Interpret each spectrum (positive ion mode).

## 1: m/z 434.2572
81.070 174 C6H9+
95.085 142 C7H11+
97.065 39
122.027 201 C3H8NO2S+
130.050 50 C5H8NO3+
137.132 174 C10H17+
141.091 238 C8H13O2+
148.042 34
157.065 59 C11H9O+
159.082 76
159.101 551 C8H15O3+
253.158 126 C18H21O+
253.194 31
267.174 32
271.205 78 C19H27O+
277.217 61 C18H29O2+
295.205 118
313.216 999
416.247 50 C21H38NO5S+ (H2O lost)
417.208 304
ID: C21H40NO6S+; most likely C21H39NO6S as [M+H]+. No structure assigned. A better scan would help confirm this. Estimated probability 0.84. It comes off at 11.7 min.

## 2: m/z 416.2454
67.054 54 C5H7+
81.070 294 C6H9+
95.085 344 C7H11+
122.027 56 C3H8NO2S+
130.050 55 C5H8NO3+
137.132 295 C10H17+
141.091 398 C8H13O2+
148.043 82 C5H10NO2S+
159.101 999 C8H15O3+
253.158 130 C18H21O+
277.216 108 C18H29O2+
398.117 56
398.235 31
416.246 58 precursor
ID: Best ion formula, uncertain: C21H38NO5S+. Estimated probability 0.53. It comes off at 11.7 min.

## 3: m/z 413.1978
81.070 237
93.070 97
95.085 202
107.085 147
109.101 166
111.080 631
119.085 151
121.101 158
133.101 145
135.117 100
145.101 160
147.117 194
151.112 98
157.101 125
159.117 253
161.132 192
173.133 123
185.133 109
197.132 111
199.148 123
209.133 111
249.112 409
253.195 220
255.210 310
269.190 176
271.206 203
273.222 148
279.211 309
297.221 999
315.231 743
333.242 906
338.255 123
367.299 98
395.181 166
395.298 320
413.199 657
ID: Best ion formula, uncertain: C19H34NaO6S+. This ion alone may not settle the call. It comes off at 11.7 min.

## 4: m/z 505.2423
71.049 125 C4H7O+
81.070 166 C6H9+
93.070 101 C7H9+
95.086 149 C7H11+
107.085 208 C8H11+
109.101 259 C8H13+
119.085 141 C9H11+
121.101 219 C9H13+
123.081 129 C8H11O+
123.117 103 C9H15+
125.096 216 C8H13O+
127.075 164 C7H11O2+
127.112 288 C8H15O+
133.101 176 C10H13+
135.080 102 C9H11O+
135.117 120 C10H15+
137.096 231 C9H13O+
139.112 132 C9H15O+
143.107 163 C8H15O2+
145.101 175 C11H13+
147.117 133 C11H15+
149.096 150 C10H13O+
155.107 200 C9H15O2+
159.117 123 C12H15+
163.112 142 C11H15O+
173.132 139 C13H17+
191.143 104 C13H19O+
241.158 130 C17H21O+
269.153 504 C18H21O2+
297.147 127
315.159 999 C19H23O4+
343.155 164 C20H23O5+
423.217 104 C26H31O5+ (CH6O4 lost)
451.323 185
469.331 234
487.348 151
ID: Best ion formula, uncertain: C27H37O9+. Estimated probability 0.80. It comes off at 11.7 min.

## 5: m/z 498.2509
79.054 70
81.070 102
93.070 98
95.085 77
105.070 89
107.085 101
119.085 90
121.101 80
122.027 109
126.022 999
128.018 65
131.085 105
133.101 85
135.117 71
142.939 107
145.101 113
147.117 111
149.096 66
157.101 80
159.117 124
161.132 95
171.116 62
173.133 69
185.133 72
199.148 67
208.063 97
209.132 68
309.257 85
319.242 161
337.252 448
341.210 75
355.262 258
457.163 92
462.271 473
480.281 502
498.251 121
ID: Small ions: 173.133 C13H17+, 171.116 C13H15+, 161.132 C12H17+, 159.117 C12H15+, 157.101 C12H13+, 149.096 C10H13O+, 147.117 C11H15+, 145.101 C11H13+, 135.117 C10H15+, 133.101 C10H13+, 131.085 C10H11+, 121.101 C9H13+, 119.085 C9H11+, 107.085 C8H11+, 105.070 C8H9+, 95.085 C7H11+, 93.070 C7H9+, 81.070 C6H9+, 79.054 C6H7+. Formula: undetermined. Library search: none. It comes off at 11.7 min.

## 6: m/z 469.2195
81.070 172 C6H9+
93.070 89 C7H9+
95.049 171 C6H7O+
95.085 135 C7H11+
107.085 135 C8H11+
109.065 200 C7H9O+
109.101 156 C8H13+
121.101 264 C9H13+
123.080 95 C8H11O+
127.075 145 C7H11O2+
133.101 130 C10H13+
135.080 98 C9H11O+
137.096 119 C9H13O+
138.022 274
145.101 97 C11H13+
147.117 112 C11H15+
149.096 148 C10H13O+
159.117 108 C12H15+
173.060 225 C11H9O2+
173.132 108 C13H17+
175.075 218 C11H11O2+
267.137 190 C18H19O2+
269.153 271 C18H21O2+
296.209 134
314.219 247
315.159 203 C19H23O4+
377.211 122 C25H29O3+ (C2H4O4 lost)
387.195 124 C26H27O3+ (CH6O4 lost)
399.216 153 C24H31O5+ (C3H2O2 lost)
405.206 342 C26H29O4+ (CH2O2 + H2O lost)
423.216 999 C26H31O5+ (CH2O2 lost)
433.200 116 C27H29O5+ (2 H2O lost)
441.229 92
451.212 315 C27H31O6+ (H2O lost)
451.323 117
469.224 548 precursor
ID: Best ion formula, uncertain: C27H33O7+. This ion alone may not settle the call. Estimated probability 0.71. It comes off at 11.7 min.

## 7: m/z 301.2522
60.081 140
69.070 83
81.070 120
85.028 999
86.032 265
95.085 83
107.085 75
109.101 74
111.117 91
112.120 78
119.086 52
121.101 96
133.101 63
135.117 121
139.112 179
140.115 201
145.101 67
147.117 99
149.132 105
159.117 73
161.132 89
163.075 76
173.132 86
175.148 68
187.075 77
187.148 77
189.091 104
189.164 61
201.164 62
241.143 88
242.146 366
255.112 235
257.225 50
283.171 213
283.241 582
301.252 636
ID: C21H33O+; most likely C21H32O as [M+H]+. No structure assigned. It comes off at 11.7 min.

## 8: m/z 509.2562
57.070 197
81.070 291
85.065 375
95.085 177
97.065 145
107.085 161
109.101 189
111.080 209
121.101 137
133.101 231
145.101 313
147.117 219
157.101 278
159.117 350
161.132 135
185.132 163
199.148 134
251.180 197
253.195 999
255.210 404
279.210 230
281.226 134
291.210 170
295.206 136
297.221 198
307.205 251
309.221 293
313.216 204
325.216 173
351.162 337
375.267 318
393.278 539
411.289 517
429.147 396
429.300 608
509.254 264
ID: Neutral losses: SO3 to 429.300. Small ions: 161.132 C12H17+, 159.117 C12H15+, 157.101 C12H13+, 147.117 C11H15+, 145.101 C11H13+, 133.101 C10H13+, 121.101 C9H13+, 111.080 C7H11O+, 109.101 C8H13+, 107.085 C8H11+, 97.065 C6H9O+, 95.085 C7H11+, 85.065 C5H9O+, 81.070 C6H9+, 57.070 C4H9+. Ranked ion formulas (unconfirmed): C27H41O7S+ (84% of fragment height). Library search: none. It comes off at 11.7 min.

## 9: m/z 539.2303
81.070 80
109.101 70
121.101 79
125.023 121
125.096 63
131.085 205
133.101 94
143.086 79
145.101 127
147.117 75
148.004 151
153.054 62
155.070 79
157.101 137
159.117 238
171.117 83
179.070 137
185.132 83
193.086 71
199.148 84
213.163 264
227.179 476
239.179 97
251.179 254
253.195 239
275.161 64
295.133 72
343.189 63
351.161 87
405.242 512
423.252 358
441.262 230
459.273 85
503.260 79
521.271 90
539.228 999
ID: Neutral losses: SO3 to 459.273. Small ions: 171.117 C13H15+, 159.117 C12H15+, 157.101 C12H13+, 153.054 C8H9O3+, 147.117 C11H15+, 145.101 C11H13+, 143.086 C11H11+, 133.101 C10H13+, 131.085 C10H11+, 125.096 C8H13O+, 125.023 C6H5O3+, 121.101 C9H13+, 109.101 C8H13+, 81.070 C6H9+. Formula: undetermined. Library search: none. It comes off at 11.7 min.

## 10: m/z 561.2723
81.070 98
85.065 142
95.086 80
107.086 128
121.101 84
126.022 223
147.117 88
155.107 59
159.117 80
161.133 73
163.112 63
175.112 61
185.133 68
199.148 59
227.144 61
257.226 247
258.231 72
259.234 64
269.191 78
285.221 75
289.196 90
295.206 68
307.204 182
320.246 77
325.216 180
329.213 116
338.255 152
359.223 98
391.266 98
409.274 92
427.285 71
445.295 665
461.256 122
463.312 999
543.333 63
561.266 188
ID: C27H45O10S+; most likely C27H44O10S as [M+H]+. No structure assigned. It comes off at 11.7 min.

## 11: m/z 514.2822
126.022 999 C2H8NO3S+
159.117 50 C12H15+
197.132 41 C15H17+
199.148 34
208.064 95 C7H14NO4S+
211.148 30
213.163 40
227.143 67 C16H19O+
243.137 66 C16H19O2+
245.153 68 C16H21O2+
253.158 60 C18H21O+
253.195 33
271.169 41 C18H23O2+
307.241 197 C23H31+
317.226 122 C24H29+
325.252 47 C23H33O+
335.236 585 C24H31O+
353.247 486 C24H33O2+
371.257 227 C24H35O3+
460.251 389 C26H38NO4S+ (3 H2O lost)
478.262 807 C26H40NO5S+ (2 H2O lost)
496.273 428 C26H42NO6S+ (H2O lost)
514.282 31 precursor
ID: [M+H]+ of C26H43NO7S; a weak lead is 7-oxo-taurodeoxycholate, CC(CCC(=O)NCCS(=O)(=O)O)C1CCC2C3C(=O)CC4CC(O)CCC4(C)C3CC(O)C12C or something close to it. Class: Steroids and steroid derivatives. Estimated probability 0.52. It comes off at 11.7 min.
Possible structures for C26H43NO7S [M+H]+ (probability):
7-oxo-taurodeoxycholate, CC(CCC(=O)NCCS(=O)(=O)O)C1CCC2C3C(=O)CC4CC(O)CCC4(C)C3CC(O)C12C, p=0.36
something else, p=0.64

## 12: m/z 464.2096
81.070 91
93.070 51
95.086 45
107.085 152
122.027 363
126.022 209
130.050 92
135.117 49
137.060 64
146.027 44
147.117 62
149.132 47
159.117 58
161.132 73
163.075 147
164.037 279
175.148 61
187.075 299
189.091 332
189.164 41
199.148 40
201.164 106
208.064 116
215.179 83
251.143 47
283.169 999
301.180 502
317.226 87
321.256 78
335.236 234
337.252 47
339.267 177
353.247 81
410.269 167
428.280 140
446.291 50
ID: Small ions: 161.132 C12H17+, 159.117 C12H15+, 147.117 C11H15+, 130.050 C5H8NO3+, 107.085 C8H11+, 93.070 C7H9+, 81.070 C6H9+. Formula: undetermined. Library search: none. It comes off at 11.7 min.

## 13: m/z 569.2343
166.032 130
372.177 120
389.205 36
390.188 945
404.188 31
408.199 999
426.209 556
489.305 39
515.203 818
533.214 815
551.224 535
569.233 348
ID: Neutral losses: H2O to 551.224, 2 H2O to 533.214, 3 H2O to 515.203. Ranked ion formulas (unconfirmed): C26H37N2O12+ (89% of fragment height). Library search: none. It comes off at 11.7 min.

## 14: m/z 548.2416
50.031 35
60.916 34
450.274 999 C27H36N3O3+ (H2O4S lost)
468.285 365 C27H38N3O4+ (SO3 lost)
548.241 843 precursor
ID: Best ion formula, uncertain: C27H38N3O7S+. Estimated probability 0.58. It comes off at 11.7 min.

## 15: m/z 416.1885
81.070 131 C6H9+
88.039 30
95.085 96 C7H11+
122.027 66 C3H8NO2S+
130.050 357 C5H8NO3+
137.132 83 C10H17+
141.091 99 C8H13O2+
157.065 139 C11H9O+
159.081 78 C11H11O+
159.101 312 C8H15O3+
164.037 52 C5H10NO3S+
253.158 999 C18H21O+
277.215 59
285.130 170 C18H21OS+
416.189 55 precursor
ID: Best ion formula, uncertain: C23H30NO4S+. Estimated probability 0.54. It comes off at 11.7 min.
Possible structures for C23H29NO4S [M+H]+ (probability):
CC(=O)NC(CSCC=C(C)CCCCOc1ccc2ccccc2c1)C(=O)O, p=0.34
something else, p=0.66

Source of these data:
Sample origin: Homo sapiens
Sample metadata: method: LC-MS/MS positive, data-dependent MS2 setting IE0; material: meconium
Project: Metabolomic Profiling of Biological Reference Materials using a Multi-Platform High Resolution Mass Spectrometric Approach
Keywords: Metabolomics, Biofluid
Accession: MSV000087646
